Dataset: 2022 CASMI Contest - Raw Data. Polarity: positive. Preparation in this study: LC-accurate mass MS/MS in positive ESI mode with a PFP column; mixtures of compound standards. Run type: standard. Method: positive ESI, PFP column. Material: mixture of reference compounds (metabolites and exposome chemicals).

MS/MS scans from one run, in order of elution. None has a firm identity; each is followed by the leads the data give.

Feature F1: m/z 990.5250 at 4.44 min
[201.1636, 100] "C15H21+"
[85.0286, 86] "C4H5O2+"
[187.1479, 70] "C14H19+"
[189.1634, 70] "C14H21+"
[71.0492, 60] "C4H7O+"
[203.1787, 53] "C15H23+"
[145.1007, 49] "C11H13+"
[119.0854, 48] "C9H11+"
[175.1484, 48] "C13H19+"
[95.0858, 46] "C7H11+"
[159.1165, 46] "C12H15+"
[107.0855, 40] "C8H11+"
[161.1326, 40] "C12H17+"
[133.1011, 38] "C10H13+"
[215.1789, 37] "C16H23+"
[121.1010, 37] "C9H13+"
[173.1322, 37] "C13H17+"
[147.1163, 36] "C11H15+"
[109.1012, 34] "C8H13+"
[163.1483, 28] "C12H19+"
[177.1634, 27] "C13H21+"
[141.0183, 26] "C6H5O4+"
[105.0699, 26] "C8H9+"
[149.1325, 21] "C11H17+"
[81.0700, 20] "C6H9+"
[131.0853, 20] "C10H11+"
[213.1640, 20] "C16H21+"
[191.1796, 20] "C14H23+"
Identity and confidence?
[M+NH4]+ of C48H76O20; a weak lead is CC1OC(OC2C(C(=O)O)OC(OC3C(O)CC4(C)C(CCC5(C)C4CC=C4C6CC(C)(C)CCC6(C(=O)OC6OC(CO)C(O)C(O)C6O)CCC45C)C3(C)CO)C(O)C2O)C(O)C(O)C1O or something close to it. Class: Prenol lipids. (p = 0.52)

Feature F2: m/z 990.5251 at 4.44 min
[119.0856, 100] "C9H11+"
[145.1013, 74] "C11H13+"
[107.0855, 73] "C8H11+"
[105.0698, 66] "C8H9+"
[95.0853, 66] "C7H11+"
[133.1012, 65] "C10H13+"
[85.0284, 61] "C4H5O2+"
[71.0492, 57] "C4H7O+"
[131.0858, 53] "C10H11+"
[93.0698, 49] "C7H9+"
[159.1164, 46] "C12H15+"
[81.0699, 44] "C6H9+"
[189.1643, 38] "C14H21+"
[121.1010, 36] "C9H13+"
[109.1013, 35] "C8H13+"
[201.1638, 35] "C15H21+"
[147.1167, 34] "C11H15+"
[173.1324, 30] "C13H17+"
[161.1322, 28] "C12H17+"
[91.0541, 27] "C7H7+"
[187.1478, 26] "C14H19+"
[79.0542, 26] "C6H7+"
[215.1792, 24] "C16H23+"
[175.1477, 22] "C13H19+"
[95.0122, 21] "C5H3O2+"
[83.0490, 20] "C5H7O+"
[157.1010, 20] "C12H13+"
[149.1319, 10] "C11H17+"
Identity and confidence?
[M+NH4]+ of C48H76O20; a weak lead is CC1(C)CCC2(C(=O)OC3OC(CO)C(O)C(O)C3O)CCC3(C)C(=CCC4C5(C)CCC(OC6OC(CO)C(O)C(OC7OC(C(=O)O)C(O)C(O)C7O)C6O)C(C)(CO)C5CCC43C)C2C1 or something close to it. Class: Prenol lipids. (p = 0.52)

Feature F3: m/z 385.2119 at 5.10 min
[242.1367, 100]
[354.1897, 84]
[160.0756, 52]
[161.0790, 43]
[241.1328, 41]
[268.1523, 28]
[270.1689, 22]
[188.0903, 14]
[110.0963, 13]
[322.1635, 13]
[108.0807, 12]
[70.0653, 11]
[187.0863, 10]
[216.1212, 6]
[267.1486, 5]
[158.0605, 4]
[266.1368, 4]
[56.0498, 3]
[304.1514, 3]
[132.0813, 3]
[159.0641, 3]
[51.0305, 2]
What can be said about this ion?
Composition C22H29N2O4+; not identified further.

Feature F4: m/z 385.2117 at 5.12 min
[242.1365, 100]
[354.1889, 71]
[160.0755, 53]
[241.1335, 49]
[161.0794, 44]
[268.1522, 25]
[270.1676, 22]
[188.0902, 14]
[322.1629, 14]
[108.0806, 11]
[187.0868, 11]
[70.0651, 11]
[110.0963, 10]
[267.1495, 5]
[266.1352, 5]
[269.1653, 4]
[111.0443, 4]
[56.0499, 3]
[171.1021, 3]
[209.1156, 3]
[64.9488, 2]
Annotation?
Composition C22H29N2O4+; not identified further.

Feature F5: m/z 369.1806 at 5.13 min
[369.1807, 100] "C21H25N2O4+ precursor"
[160.0757, 36] "C10H10NO+"
[337.1542, 24] "C20H21N2O3+ (loss of CH4O)"
[216.2640, 13]
[309.1586, 11]
[178.0856, 4] "C10H12NO2+"
[241.1346, 4]
[187.0862, 3] "C11H11N2O+"
[201.1019, 3] "C12H13N2O+"
[69.9054, 3]
[210.1129, 3] "C11H16NO3+"
[254.8096, 2]
[62.8920, 2]
Annotation?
Likely Mitraphylline, COC(=O)C1=COC(C)C2CN3CCC4(C(=O)Nc5ccccc54)C3CC12 (C21H24N2O4, [M+H]+). Class: Indolizidines. (p = 0.79).
Possible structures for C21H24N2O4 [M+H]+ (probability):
  79% Mitraphylline, COC(=O)C1=COC(C)C2CN3CCC4(C(=O)Nc5ccccc54)C3CC12
  21% other

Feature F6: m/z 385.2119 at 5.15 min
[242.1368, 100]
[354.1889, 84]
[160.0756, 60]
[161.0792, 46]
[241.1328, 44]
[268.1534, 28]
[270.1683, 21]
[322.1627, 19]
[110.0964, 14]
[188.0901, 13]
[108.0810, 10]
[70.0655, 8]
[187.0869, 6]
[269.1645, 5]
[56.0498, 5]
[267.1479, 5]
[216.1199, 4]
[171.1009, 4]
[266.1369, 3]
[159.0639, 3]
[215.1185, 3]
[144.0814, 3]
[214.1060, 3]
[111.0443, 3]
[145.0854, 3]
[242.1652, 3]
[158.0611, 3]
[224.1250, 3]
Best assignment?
Composition C22H29N2O4+; not identified further.

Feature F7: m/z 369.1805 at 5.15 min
[369.1807, 100] "C21H25N2O4+ precursor"
[160.0754, 43] "C10H10NO+"
[337.1552, 26] "C20H21N2O3+ (loss of CH4O)"
[216.2654, 12]
[309.1597, 10] "C19H21N2O2+ (piece *C1=COC(C)C2CN3CCC4(C(=O)Nc5ccccc54)C3CC12)"
[241.1344, 3] "C15H17N2O+"
[178.0870, 3] "C10H12NO2+"
[201.1023, 3] "C12H13N2O+"
[210.1122, 3] "C11H16NO3+"
[223.2120, 2]
[142.9997, 2]
[255.8774, 2]
[83.0333, 2]
[144.8880, 2]
[307.0804, 2]
[197.2248, 2]
[87.0451, 2]
[214.9321, 2]
Annotation?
Likely Mitraphylline, COC(=O)C1=COC(C)C2CN3CCC4(C(=O)Nc5ccccc54)C3CC12 (C21H24N2O4, [M+H]+). Class: Indolizidines. (p = 0.78).
Possible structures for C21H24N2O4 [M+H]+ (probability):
  78% Mitraphylline, COC(=O)C1=COC(C)C2CN3CCC4(C(=O)Nc5ccccc54)C3CC12
  22% other

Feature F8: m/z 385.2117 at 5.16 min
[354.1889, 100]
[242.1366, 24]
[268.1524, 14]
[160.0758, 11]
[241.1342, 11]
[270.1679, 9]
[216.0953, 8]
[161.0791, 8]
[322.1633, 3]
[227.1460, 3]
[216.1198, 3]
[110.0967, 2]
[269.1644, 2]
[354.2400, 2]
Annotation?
Composition C22H29N2O4+; not identified further. Some main peaks are unassigned, so the spectrum may be mixed.

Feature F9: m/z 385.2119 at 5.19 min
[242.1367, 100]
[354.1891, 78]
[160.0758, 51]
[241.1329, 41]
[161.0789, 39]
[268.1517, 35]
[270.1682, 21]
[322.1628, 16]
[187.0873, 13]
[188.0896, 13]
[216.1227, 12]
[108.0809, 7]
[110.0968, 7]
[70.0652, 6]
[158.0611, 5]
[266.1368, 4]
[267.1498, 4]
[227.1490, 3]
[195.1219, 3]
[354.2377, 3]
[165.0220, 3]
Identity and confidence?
Composition C22H29N2O4+; not identified further.

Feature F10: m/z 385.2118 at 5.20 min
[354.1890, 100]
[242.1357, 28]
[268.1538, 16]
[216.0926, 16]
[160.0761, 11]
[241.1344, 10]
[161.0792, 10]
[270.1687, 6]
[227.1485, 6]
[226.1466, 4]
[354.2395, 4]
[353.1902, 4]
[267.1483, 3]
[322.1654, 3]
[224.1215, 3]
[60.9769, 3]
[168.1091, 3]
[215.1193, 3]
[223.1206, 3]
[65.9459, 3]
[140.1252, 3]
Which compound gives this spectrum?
Composition C22H29N2O4+; not identified further. Some main peaks are unassigned, so the spectrum may be mixed.

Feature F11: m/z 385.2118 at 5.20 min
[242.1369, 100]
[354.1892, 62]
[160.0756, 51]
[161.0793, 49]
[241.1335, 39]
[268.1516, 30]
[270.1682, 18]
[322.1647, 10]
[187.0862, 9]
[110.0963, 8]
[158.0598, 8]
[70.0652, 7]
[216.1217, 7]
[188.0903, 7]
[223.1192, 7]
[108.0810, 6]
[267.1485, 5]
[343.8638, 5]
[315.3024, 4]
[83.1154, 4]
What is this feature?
Composition C22H29N2O4+; not identified further.

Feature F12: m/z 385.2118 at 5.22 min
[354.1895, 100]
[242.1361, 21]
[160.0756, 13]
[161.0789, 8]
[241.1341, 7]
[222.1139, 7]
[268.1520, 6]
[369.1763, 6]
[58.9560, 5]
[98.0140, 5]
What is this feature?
Composition C22H29N2O4+; not identified further. Some main peaks are unassigned, so the spectrum may be mixed.

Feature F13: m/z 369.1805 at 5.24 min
[369.1805, 100] "C21H25N2O4+ precursor"
[160.0757, 30] "C10H10NO+"
[337.1548, 24] "C20H21N2O3+ (loss of CH4O)"
[309.1606, 14]
[216.1082, 12]
[241.1329, 3] "C15H17N2O+"
[201.1017, 3] "C12H13N2O+"
[304.2534, 2]
[177.1341, 2]
[210.1114, 2] "C11H16NO3+"
[342.2283, 2]
[164.8450, 2]
Identity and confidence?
Likely Mitraphylline, COC(=O)C1=COC(C)C2CN3CCC4(C(=O)Nc5ccccc54)C3CC12 (C21H24N2O4, [M+H]+). Class: Indolizidines. (p = 0.78).
Possible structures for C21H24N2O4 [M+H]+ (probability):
  78% Mitraphylline, COC(=O)C1=COC(C)C2CN3CCC4(C(=O)Nc5ccccc54)C3CC12
  22% other

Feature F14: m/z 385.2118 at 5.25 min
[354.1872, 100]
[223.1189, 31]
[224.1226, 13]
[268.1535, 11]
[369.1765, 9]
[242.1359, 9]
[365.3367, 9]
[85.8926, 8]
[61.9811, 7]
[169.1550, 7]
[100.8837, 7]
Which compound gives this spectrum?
Tentative composition C22H29N2O4+. Some main peaks are unassigned, so the spectrum may be mixed.

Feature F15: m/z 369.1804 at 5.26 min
[369.1807, 100] "C21H25N2O4+ precursor"
[160.0757, 39] "C10H10NO+"
[337.1554, 26] "C20H21N2O3+ (loss of CH4O)"
[216.2729, 15]
[309.1591, 13] "C19H21N2O2+ (piece *C1=COC(C)C2CN3CCC4(C(=O)Nc5ccccc54)C3CC12)"
[241.1345, 5]
[178.0869, 4] "C10H12NO2+"
[210.1127, 3] "C11H16NO3+"
[304.2578, 3]
[50.9766, 2]
[267.1504, 2]
[310.9717, 2]
What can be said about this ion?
Likely Mitraphylline, COC(=O)C1=COC(C)C2CN3CCC4(C(=O)Nc5ccccc54)C3CC12 (C21H24N2O4, [M+H]+). Class: Indolizidines. (p = 0.79).
Possible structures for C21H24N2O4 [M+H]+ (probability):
  79% Mitraphylline, COC(=O)C1=COC(C)C2CN3CCC4(C(=O)Nc5ccccc54)C3CC12
  21% other
